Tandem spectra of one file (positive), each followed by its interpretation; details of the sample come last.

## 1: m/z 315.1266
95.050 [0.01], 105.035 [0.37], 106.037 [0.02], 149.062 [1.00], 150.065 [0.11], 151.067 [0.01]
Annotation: Likely Diethylene glycol dibenzoate, O=C(OCCOCCOC(=O)c1ccccc1)c1ccccc1 or a close isomer (C18H18O5, [M+H]+). It comes off at 8.3 min.
Peak assignments: 105.035: C7H5O+; 149.062: C9H9O2+ loss of C9H10O3
Chance of each structure for C18H18O5 [M+H]+: 0.45 Diethylene glycol dibenzoate, O=C(OCCOCCOC(=O)c1ccccc1)c1ccccc1; 0.55 something else

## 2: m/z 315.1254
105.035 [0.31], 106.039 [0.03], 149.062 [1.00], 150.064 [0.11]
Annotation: Likely Diethylene glycol dibenzoate, O=C(OCCOCCOC(=O)c1ccccc1)c1ccccc1 or a close isomer (C18H18O5, [M+H]+). It comes off at 8.3 min.
Peak assignments: 105.035: C7H5O+; 149.062: C9H9O2+ loss of C9H10O3
Chance of each structure for C18H18O5 [M+H]+: 0.45 Diethylene glycol dibenzoate, O=C(OCCOCCOC(=O)c1ccccc1)c1ccccc1; 0.55 something else

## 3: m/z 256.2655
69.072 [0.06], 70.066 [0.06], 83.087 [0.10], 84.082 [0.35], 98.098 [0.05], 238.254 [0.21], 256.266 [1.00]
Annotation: Ion formula probably C16H34NO+. This scan alone may not settle the call. It comes off at 8.7 min.
Peak assignments: 70.066: C4H8N+ loss of C12H26O; 83.087: C6H11+ loss of C10H23NO; 84.082: C5H10N+ loss of C11H24O; 98.098: C6H12N+ loss of C10H22O; 238.254: C16H32N+ loss of H2O; 256.266: C16H34NO+ (precursor)

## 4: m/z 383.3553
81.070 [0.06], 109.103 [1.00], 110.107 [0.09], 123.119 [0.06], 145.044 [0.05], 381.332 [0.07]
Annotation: Ion C24H47O3+, likely [M+H]+ of C24H46O3; structure open. It comes off at 8.7 min.
Peak assignments: 81.070: C6H9+; 109.103: C8H13+; 123.119: C9H15+

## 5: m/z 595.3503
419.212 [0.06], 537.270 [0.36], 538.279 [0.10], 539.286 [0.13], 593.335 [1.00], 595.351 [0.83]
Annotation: Ion formula probably C30H52NaO10+. It comes off at 8.8 min.

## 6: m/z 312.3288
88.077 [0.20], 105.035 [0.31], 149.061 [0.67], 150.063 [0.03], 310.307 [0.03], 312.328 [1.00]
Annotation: Ion formula C20H42NO+; adduct and structure open. This scan alone may not settle the call. It comes off at 8.9 min.

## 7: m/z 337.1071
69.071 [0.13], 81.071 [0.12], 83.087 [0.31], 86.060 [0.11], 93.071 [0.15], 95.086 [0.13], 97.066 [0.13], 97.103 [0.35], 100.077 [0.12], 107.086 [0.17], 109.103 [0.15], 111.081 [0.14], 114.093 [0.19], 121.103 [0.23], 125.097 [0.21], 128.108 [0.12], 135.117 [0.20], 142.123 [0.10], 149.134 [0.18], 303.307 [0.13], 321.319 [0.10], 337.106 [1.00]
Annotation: Ion formula probably C18H18NaO5+. This scan alone may not settle the call. It comes off at 9.2 min.
Peak assignments: 69.071: C5H9+; 81.071: C6H9+; 83.087: C6H11+; 93.071: C7H9+; 95.086: C7H11+; 97.066: C6H9O+; 97.103: C7H13+; 107.086: C8H11+; 109.103: C8H13+; 111.081: C7H11O+; 121.103: C9H13+; 125.097: C8H13O+; 135.117: C10H15+; 337.106: C18H18NaO5+ (precursor)

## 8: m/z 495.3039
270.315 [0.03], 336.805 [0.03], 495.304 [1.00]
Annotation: Ion formula C29H45NaO3P+; adduct and structure open. Another ion of the same compound would help confirm this. It comes off at 9.3 min.

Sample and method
Source: Homo sapiens
Acquired on: maXis
Preparation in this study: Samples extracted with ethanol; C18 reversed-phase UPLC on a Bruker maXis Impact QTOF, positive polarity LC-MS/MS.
Clinical group: healthy late preterm infant
Material: feces
Method: C18 RP-UPLC maXis Impact positive mode
Accession: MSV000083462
